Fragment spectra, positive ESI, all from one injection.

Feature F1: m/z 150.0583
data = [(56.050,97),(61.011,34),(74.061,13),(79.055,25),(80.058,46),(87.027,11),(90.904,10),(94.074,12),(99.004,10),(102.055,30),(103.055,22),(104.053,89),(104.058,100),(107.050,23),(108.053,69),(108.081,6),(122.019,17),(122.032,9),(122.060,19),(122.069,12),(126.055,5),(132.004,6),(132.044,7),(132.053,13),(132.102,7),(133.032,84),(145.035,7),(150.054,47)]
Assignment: [M+H]+ of C5H11NO2S, probably Methionine, CSCCC(N)C(=O)O. tR 0.5 min.

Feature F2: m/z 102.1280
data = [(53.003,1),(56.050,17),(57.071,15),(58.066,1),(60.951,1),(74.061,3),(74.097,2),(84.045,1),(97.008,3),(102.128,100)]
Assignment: Tentative composition C6H16N+. tR 0.5 min.

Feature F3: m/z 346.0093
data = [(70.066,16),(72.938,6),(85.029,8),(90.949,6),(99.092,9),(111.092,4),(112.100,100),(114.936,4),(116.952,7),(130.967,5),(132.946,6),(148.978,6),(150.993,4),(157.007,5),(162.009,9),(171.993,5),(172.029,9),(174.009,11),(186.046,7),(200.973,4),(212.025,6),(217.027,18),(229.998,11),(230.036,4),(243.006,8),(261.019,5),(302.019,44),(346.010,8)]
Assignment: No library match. Formula: undetermined. Mass differences fit CO2 to 302.019. Low-mass fragments fit 99.092 C5H11N2+, 85.029 C4H5O2+, 70.066 C4H8N+. tR 0.5 min.

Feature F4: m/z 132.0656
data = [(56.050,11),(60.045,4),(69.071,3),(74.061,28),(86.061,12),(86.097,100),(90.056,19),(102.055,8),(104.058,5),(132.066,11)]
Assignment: Tentative composition C5H10NO3+. Possibly formed in the source. Some main peaks are unassigned, so the spectrum may be mixed. tR 0.5 min.

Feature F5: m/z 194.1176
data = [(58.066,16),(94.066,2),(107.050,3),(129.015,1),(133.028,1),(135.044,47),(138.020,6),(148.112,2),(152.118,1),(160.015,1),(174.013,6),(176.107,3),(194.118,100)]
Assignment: C11H16NO2+; most likely C11H16NO2 as [M]+. No structure assigned. tR 0.6 min.
Candidates for C11H16NO2 [M]+, with the chance of each: (4-carboxyphenyl)methyl-trimethylazanium, C[N+](C)(C)Cc1ccc(C(=O)O)cc1 (0.48); (3-carboxyphenyl)methyl-trimethylazanium, C[N+](C)(C)Cc1cccc(C(=O)O)c1 (0.03); none of these (0.49)
Peak assignments: 194.118: precursor; 176.107: C11H14NO+ (loss of H2O); 135.044: C8H7O2+ (loss of C3H9N); 107.050: C7H7O+ (loss of C4H9NO); 58.066: C3H8N+

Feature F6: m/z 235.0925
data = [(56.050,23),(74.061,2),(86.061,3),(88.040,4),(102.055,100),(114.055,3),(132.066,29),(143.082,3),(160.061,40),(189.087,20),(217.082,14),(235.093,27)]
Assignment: [M+H]+ of C8H14N2O6, probably Ethylenediaminetriacetic acid, O=C(O)CNCCN(CC(=O)O)CC(=O)O. Likely class: Carboxylic acids and derivatives. tR 0.8 min.
Candidates for C8H14N2O6 [M+H]+, with the chance of each: Ethylenediaminetriacetic acid, O=C(O)CNCCN(CC(=O)O)CC(=O)O (0.71); none of these (0.29)
Peak assignments: 235.093: precursor; 217.082: C8H13N2O5+ (loss of H2O); 189.087: C7H13N2O4+ (loss of CH2O2); 160.061: C6H10NO4+ (loss of C2H5NO2); 132.066: C5H10NO3+; 102.055: C4H8NO2+; 56.050: C3H6N+

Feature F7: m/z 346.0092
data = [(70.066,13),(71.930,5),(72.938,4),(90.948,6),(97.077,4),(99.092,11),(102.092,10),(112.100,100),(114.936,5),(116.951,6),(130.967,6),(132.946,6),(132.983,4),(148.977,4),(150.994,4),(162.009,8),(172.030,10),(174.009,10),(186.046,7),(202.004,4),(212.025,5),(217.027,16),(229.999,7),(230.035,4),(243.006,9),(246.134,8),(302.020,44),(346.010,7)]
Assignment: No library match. Formula: undetermined. Mass differences fit CO2 to 302.020. Low-mass fragments fit 102.092 C5H12NO+, 99.092 C5H11N2+. tR 0.8 min.

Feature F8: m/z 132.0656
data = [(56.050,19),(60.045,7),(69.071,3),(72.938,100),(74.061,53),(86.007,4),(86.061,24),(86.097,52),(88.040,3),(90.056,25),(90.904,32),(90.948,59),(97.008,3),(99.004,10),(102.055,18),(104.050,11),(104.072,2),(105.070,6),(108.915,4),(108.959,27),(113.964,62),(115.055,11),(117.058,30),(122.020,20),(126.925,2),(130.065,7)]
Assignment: Ion formula C5H10NO3+; adduct and structure open. A better scan would help confirm this. tR 0.9 min.

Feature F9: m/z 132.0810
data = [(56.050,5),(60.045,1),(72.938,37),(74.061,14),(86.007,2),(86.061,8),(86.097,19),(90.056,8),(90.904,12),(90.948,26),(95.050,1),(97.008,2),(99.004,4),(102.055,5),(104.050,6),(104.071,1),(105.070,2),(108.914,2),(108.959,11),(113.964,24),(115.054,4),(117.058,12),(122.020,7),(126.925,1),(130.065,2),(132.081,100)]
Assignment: Tentative composition C9H10N+. tR 0.9 min.

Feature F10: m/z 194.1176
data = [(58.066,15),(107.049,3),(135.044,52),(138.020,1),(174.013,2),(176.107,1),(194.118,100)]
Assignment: Tentatively (4-carboxyphenyl)methyl-trimethylazanium, C[N+](C)(C)Cc1ccc(C(=O)O)cc1 (C11H16NO2, [M]+). tR 1.0 min.
Candidates for C11H16NO2 [M]+, with the chance of each: (4-carboxyphenyl)methyl-trimethylazanium, C[N+](C)(C)Cc1ccc(C(=O)O)cc1 (0.58); (3-carboxyphenyl)methyl-trimethylazanium, C[N+](C)(C)Cc1cccc(C(=O)O)c1 (0.06); none of these (0.36)
Peak assignments: 194.118: precursor; 135.044: C8H7O2+ (loss of C3H9N); 107.049: C7H7O+ (loss of C4H9NO); 58.066: C3H8N+

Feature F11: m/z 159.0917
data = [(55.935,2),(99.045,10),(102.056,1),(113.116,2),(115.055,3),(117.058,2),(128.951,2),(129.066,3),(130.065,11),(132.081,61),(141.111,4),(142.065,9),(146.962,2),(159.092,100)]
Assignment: C10H11N2+; most likely C10H10N2 as [M+H]+. No structure assigned. tR 1.0 min.
Candidates for C10H10N2 [M+H]+, with the chance of each: 1,2,3,4-tetrahydropyrrolo[2,3-b]indole, c1ccc2c3c([nH]c2c1)NCC3 (0.15); none of these (0.85)
Peak assignments: 159.092: precursor; 142.065: C10H8N+ (loss of NH3); 132.081: C9H10N+ (loss of HCN); 130.065: C9H8N+ (loss of CH3N); 115.055: C9H7+ (loss of CH4N2)

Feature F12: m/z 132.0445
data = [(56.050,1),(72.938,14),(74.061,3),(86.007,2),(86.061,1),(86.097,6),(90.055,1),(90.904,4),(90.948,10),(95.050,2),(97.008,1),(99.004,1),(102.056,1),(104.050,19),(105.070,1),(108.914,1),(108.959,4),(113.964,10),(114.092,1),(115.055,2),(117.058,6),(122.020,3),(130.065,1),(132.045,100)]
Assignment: Tentative composition C8H6NO+. This spectrum alone may not be enough to confirm it. tR 1.0 min.

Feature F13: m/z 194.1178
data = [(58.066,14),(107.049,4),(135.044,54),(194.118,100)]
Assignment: Tentatively (4-carboxyphenyl)methyl-trimethylazanium, C[N+](C)(C)Cc1ccc(C(=O)O)cc1 (C11H16NO2, [M]+). tR 1.3 min.
Candidates for C11H16NO2 [M]+, with the chance of each: (4-carboxyphenyl)methyl-trimethylazanium, C[N+](C)(C)Cc1ccc(C(=O)O)cc1 (0.58); (3-carboxyphenyl)methyl-trimethylazanium, C[N+](C)(C)Cc1cccc(C(=O)O)c1 (0.06); none of these (0.36)
Peak assignments: 194.118: precursor; 135.044: C8H7O2+ (loss of C3H9N); 107.049: C7H7O+ (loss of C4H9NO); 58.066: C3H8N+

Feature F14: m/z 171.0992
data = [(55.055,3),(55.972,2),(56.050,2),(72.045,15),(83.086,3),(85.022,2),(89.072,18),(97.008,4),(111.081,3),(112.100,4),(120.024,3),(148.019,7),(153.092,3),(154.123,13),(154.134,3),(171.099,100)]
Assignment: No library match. Formula: undetermined. tR 1.6 min.

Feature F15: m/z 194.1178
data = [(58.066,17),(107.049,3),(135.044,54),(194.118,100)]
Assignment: Tentatively (4-carboxyphenyl)methyl-trimethylazanium, C[N+](C)(C)Cc1ccc(C(=O)O)cc1 (C11H16NO2, [M]+). tR 1.6 min.
Candidates for C11H16NO2 [M]+, with the chance of each: (4-carboxyphenyl)methyl-trimethylazanium, C[N+](C)(C)Cc1ccc(C(=O)O)cc1 (0.58); (3-carboxyphenyl)methyl-trimethylazanium, C[N+](C)(C)Cc1cccc(C(=O)O)c1 (0.06); none of these (0.36)
Peak assignments: 194.118: precursor; 135.044: C8H7O2+ (loss of C3H9N); 107.049: C7H7O+ (loss of C4H9NO); 58.066: C3H8N+

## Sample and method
Source: Homo sapiens
Instrument: Q Exactive
Extract: methanol-water (4:1)
Method: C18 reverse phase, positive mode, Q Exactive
Clinical group: Alzheimer's disease or chronic illness
Material: blood plasma
Study: Metabolomic analysis of Alzheimers Disease
